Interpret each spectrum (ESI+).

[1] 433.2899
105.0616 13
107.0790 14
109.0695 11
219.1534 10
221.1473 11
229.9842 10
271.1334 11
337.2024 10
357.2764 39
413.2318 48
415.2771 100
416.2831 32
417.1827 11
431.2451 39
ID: Neutral losses: H2O to 415.2771. Eluted at 382 s.

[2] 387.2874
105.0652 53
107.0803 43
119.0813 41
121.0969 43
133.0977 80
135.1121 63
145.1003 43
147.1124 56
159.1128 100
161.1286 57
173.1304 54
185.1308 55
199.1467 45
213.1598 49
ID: Composition C25H39O3+; not identified further. Another ion of the same compound would help confirm this. Some main peaks are unassigned, so the spectrum may be mixed. Eluted at 345 s.

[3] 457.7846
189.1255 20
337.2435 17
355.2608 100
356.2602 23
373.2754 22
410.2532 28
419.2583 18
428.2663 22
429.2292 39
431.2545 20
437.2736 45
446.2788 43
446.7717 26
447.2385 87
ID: No confident match or formula. Eluted at 305 s.

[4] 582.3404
128.0476 5 C9H6N+
146.0560 100
147.0592 6
159.1130 4
174.0513 61
175.0562 7
192.0625 74 C10H10NO3+
193.0674 9
227.1386 4
245.1541 4
319.2432 4 C17H35O5+
337.1060 4
355.2590 66 C24H35O2+
356.2661 19 C24H36O2+•
ID: C34H48NO7+; most likely C34H47NO7 as [M+H]+. No structure assigned. A better scan would help confirm this. Eluted at 383 s.
Chance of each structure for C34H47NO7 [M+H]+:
- CC(CCC(=O)O)C1CCC2C3C(O)CC4CC(OC(=O)CC5C(=O)Nc6ccccc65)CCC4(C)C3CC(O)C12C (in silico), p=0.15
- something else, p=0.85

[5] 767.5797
189.1551 4
195.1332 3
221.1477 4
261.1791 3
293.2411 4
321.2611 3
337.2297 4
339.2650 8 C24H35O+
340.2692 3
343.2589 8 C23H35O2+
355.2635 3
357.2767 100 C24H37O2+
358.2819 21
375.2878 12 C24H39O3+
ID: [M+H]+ of C48H78O7; a weak lead is CC(CCC(=O)OC1CCC2(C)C(CCC3C2CC(O)C2(C)C(C(C)CCC(=O)O)CCC32)C1)C1CCC2C3CCC4CC(O)CCC4(C)C3CC(O)C12C or something close to it. Eluted at 353 s.
Chance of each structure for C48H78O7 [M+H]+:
- CC(CCC(=O)OC1CCC2(C)C(C1)CC(O)C1C2CCC2(C)C(C(C)CCC(=O)O)CCC12)C1CCC2C3C(O)CC4CC(O)CCC4(C)C3CCC12C, p=0.12
- CC(CCC(=O)OC1CCC2(C)C(CCC3C2CC(O)C2(C)C(C(C)CCC(=O)O)CCC32)C1)C1CCC2C3CCC4CC(O)CCC4(C)C3CC(O)C12C, p=0.08
- CC(CCC(=O)O)C1CCC2C3C(O)CC4CC(OC(=O)CCC(C)C5CCC6C7CCC8CC(O)CCC8(C)C7CC(O)C56C)CCC4(C)C3CCC12C, p=0.03
- CC(CCC(=O)OC1CCC2(C)C(C1)CC(O)C1C2CCC2(C)C(C(C)CCC(=O)O)CCC12)C1CCC2C3CC(O)C4CC(O)CCC4(C)C3CCC12C, p=0.03
- CC(CCC(=O)OC1CC2CC(O)CCC2(C)C2CCC3(C)C(C(C)CCC(=O)O)CCC3C12)C1CCC2C3C(O)CC4CC(O)CCC4(C)C3CCC12C, p=0.03
- something else, p=0.71

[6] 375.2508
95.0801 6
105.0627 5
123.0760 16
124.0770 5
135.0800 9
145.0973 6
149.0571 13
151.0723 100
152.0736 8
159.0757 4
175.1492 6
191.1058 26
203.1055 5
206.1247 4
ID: C23H35O4+; most likely C23H34O4 as [M+H]+. No structure assigned. Some main peaks are unassigned, so the spectrum may be mixed. Eluted at 423 s.

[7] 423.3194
95.0809 49
107.0799 40 C3H11N2O2+
114.0873 100
133.0959 55 C5H13N2O2+
145.0975 36
157.0951 34 C7H13N2O2+
161.1289 34
173.1308 33 C13H17+
177.1256 36 C12H17O+
229.1920 47 C17H25+
257.1866 53
335.2313 38 C19H31N2O3+
353.2461 39
355.2621 67
ID: Tentative composition C24H43N2O4+. Eluted at 321 s.

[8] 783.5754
235.1611 6
327.2653 6 C23H35O+
337.1022 9 C20H17O5+
337.2460 9
339.2653 8 C24H35O+
355.2614 69 C24H35O2+
356.2680 12 C24H36O2+•
357.2751 100 C24H37O2+
358.2774 20
373.2727 91
374.2749 24
375.2828 9 C24H39O3+
391.2818 80 C24H39O4+
392.2845 30
ID: Tentative composition C48H79O8+. Eluted at 347 s.
Chance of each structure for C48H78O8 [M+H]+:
- CC(CCC(=O)OC1CCC2(C)C(C1)CC(O)C1C2CC(O)C2(C)C(C(C)CCC(=O)O)CCC12)C1CCC2C3CCC4CC(O)CCC4(C)C3CC(O)C12C, p=0.28
- CC(CCC(=O)O)C1CCC2C3C(O)CC4CC(OC(=O)CCC(C)C5CCC6C7C(O)CC8CC(O)CCC8(C)C7CC(O)C56C)CCC4(C)C3CCC12C, p=0.14
- CC(CCC(=O)OC1CCC2(C)C(C1)CC(O)C1C2CC(O)C2(C)C(C(C)CCC(=O)O)CCC12)C1CCC2C3C(O)CC4CC(O)CCC4(C)C3CCC12C, p=0.04
- something else, p=0.54

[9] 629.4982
95.0803 9
105.0677 7 C8H9+
109.0965 10
121.0983 7
123.1127 8
191.1791 7
261.2197 19 C18H29O+
279.2295 100 C18H31O2+
280.2333 12
297.2396 31 C18H33O3+
337.0991 9
353.2036 7
365.1394 6
611.4868 18
ID: Tentative composition C36H69O8+. Eluted at 352 s.

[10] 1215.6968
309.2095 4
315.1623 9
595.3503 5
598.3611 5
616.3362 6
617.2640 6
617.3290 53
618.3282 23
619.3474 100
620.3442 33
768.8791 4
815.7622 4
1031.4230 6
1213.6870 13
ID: Tentative composition C66H96N8NaO12+. Another ion of the same compound would help confirm this. Some main peaks are unassigned, so the spectrum may be mixed. Eluted at 343 s.

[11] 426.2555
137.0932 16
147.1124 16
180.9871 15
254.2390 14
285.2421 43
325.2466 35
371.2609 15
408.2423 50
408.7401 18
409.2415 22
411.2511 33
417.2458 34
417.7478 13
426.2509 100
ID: Neutral losses: H2O to 408.2423. Eluted at 363 s.

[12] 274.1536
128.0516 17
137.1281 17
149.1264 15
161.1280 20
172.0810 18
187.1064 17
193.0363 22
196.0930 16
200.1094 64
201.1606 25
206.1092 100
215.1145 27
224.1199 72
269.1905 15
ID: Low-mass fragments fit 149.1264 C6H17N2O2+. Eluted at 306 s.

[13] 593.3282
126.0836 7
180.0979 51
181.1015 7
206.0431 7 C10H8NO4+
279.1170 5
281.1381 6
293.0587 4
301.1521 100 C17H21N2O3+
302.1541 22
303.1567 7
337.1026 14 C20H17O5+
355.2138 5 C25H27N2+
365.1302 9
534.2482 6
ID: C33H45N4O6+; most likely C33H44N4O6 as [M+H]+. No structure assigned. Likely class: Tetrapyrroles and derivatives. A better scan would help confirm this. Eluted at 428 s.
Chance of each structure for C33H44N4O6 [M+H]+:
- Urobilinogen, CCC1=C(C)C(Cc2[nH]c(Cc3[nH]c(CC4NC(=O)C(C)=C4CC)c(C)c3CCC(=O)O)c(CCC(=O)O)c2C)NC1=O, p=0.41
- something else, p=0.59

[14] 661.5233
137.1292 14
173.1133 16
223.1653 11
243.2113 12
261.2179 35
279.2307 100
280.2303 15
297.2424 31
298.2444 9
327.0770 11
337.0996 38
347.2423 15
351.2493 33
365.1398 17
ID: No confident match or formula. Eluted at 410 s.

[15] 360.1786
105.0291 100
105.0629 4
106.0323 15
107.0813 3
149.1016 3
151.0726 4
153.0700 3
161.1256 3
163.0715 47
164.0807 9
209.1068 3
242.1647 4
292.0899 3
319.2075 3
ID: Composition C20H26NO5+; not identified further. A better scan would help confirm this. Some main peaks are unassigned, so the spectrum may be mixed. Eluted at 318 s.

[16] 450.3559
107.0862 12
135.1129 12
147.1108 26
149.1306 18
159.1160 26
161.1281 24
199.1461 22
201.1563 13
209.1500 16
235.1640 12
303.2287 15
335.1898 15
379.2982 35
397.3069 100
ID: Tentative composition C27H48NO4+. Eluted at 411 s.

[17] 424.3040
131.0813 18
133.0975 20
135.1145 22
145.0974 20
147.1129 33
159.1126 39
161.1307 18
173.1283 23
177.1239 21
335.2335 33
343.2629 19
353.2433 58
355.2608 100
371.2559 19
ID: Composition C24H42NO5+; not identified further. A better scan would help confirm this. Eluted at 313 s.

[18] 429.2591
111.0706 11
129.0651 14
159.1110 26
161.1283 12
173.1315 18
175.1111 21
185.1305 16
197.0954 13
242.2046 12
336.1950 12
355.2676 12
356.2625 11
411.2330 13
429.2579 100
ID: Tentative composition C24H38NaO5+. Another ion of the same compound would help confirm this. Eluted at 325 s.

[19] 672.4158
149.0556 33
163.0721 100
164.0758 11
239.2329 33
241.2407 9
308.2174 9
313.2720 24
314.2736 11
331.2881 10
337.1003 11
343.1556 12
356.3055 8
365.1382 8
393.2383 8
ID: No annotation. Eluted at 398 s.

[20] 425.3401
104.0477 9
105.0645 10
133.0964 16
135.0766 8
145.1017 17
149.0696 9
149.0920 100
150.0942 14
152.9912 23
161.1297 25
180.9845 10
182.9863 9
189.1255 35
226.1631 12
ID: Tentative composition C29H45O2+. Some main peaks are unassigned, so the spectrum may be mixed. Eluted at 409 s.

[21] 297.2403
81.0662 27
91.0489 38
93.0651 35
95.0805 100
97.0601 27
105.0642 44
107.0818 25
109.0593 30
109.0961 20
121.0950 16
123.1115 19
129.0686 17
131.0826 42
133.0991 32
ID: No confident match or formula. Eluted at 351 s.

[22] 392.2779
105.0672 10
123.0424 16 C7H7O2+
126.0017 8
151.0731 100 C9H11O2+
152.0772 16
162.0663 9
176.0810 9
177.0862 12
191.1009 31
201.1286 8
205.1189 9 C13H17O2+
335.1660 11
337.2095 17
341.2365 10
ID: Tentative composition C23H38NO4+. Eluted at 425 s.

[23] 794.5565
353.2457 10 C24H33O2+
355.2567 23
371.2573 76 C27H33N+•
372.2559 18
373.2704 30 C24H37O3+
389.2657 100 C24H37O4+
390.2703 23
406.2934 22 C24H40NO4+
408.3111 23
409.3097 7 C21H45O7+
411.2536 38 C29H33NO+•
437.1911 10 C26H29O6+
439.2026 6
453.1653 10
ID: Tentative composition C48H76NO8+. Another ion of the same compound would help confirm this. Eluted at 364 s.

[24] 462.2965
135.1113 16
149.0915 17
155.0090 12 C3H8O5P+
166.1526 18
185.1278 15
206.1938 11
285.1413 9 C11H26O6P+
290.2823 100 C20H36N+
291.2823 17
308.2921 49 C20H38NO+
309.2869 13
388.2598 17
392.2969 9
444.2860 13
ID: Tentatively the lipid LPE O-18:3 (C23H44NO6P, [M+H]+). A better scan would help confirm this. Eluted at 397 s.

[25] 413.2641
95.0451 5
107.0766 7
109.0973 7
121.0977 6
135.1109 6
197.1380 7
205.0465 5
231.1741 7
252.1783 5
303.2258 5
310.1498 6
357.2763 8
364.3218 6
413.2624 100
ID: Tentative composition C24H38NaO4+. A better scan would help confirm this. Eluted at 344 s.

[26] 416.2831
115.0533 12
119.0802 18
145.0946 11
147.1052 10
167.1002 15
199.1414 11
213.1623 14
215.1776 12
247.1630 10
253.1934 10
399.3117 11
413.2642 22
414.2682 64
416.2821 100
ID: Low-mass fragments fit 145.0946 C6H13N2O2+, 115.0533 C9H7+. Eluted at 378 s.

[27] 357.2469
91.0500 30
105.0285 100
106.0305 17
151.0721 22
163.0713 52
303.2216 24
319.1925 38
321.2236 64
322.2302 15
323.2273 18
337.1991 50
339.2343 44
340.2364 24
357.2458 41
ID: Neutral losses: H2O to 339.2343, 2 H2O to 321.2236. Eluted at 422 s.

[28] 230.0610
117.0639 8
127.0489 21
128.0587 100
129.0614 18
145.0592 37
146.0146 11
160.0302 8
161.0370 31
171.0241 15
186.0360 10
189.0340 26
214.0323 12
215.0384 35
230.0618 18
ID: Tentative composition C13H12NOS+. The call may need more than this one scan. Some main peaks are unassigned, so the spectrum may be mixed. Eluted at 331 s.

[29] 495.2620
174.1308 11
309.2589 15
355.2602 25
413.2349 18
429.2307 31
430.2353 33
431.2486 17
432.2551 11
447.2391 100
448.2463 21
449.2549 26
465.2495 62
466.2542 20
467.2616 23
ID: Neutral losses: CO to 467.2616, CH2O to 465.2495, CH2O2 to 449.2549. Candidate ion formulas, none certain: C24H39N4O5S+ (89% of fragment height). Eluted at 356 s.

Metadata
Organism or sample type: Mus musculus
Acquired on: maXis
Material: feces
Strain: C57BL/6NHsd
Data set: Letrozole Treated Mice Fecal Metabolome
